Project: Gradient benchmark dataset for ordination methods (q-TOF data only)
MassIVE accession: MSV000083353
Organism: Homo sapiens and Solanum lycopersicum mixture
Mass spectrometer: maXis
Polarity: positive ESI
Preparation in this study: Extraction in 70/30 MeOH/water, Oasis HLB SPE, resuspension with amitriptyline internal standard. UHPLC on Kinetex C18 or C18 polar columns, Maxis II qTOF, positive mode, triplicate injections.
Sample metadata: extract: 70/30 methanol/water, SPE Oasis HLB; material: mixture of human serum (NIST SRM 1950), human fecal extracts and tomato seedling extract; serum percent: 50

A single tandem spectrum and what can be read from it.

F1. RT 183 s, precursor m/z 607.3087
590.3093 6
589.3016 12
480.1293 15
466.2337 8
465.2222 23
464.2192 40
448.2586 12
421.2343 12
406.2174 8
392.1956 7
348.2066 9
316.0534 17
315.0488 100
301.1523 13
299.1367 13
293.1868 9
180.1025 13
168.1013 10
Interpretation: Ion C33H43N4O7+, likely [M+H]+ of C33H42N4O7; structure open. This scan alone may not settle the call.
Peak assignments: 589.3016 C33H41N4O6+ | 465.2222 C26H31N3O5+• | 464.2192 C31H30NO3+ | 448.2586 C27H34N3O3+ | 392.1956 C23H26N3O3+ | 348.2066 C22H26N3O+ | 301.1523 C17H21N2O3+ | 299.1367 C17H19N2O3+ | 168.1013 C9H14NO2+
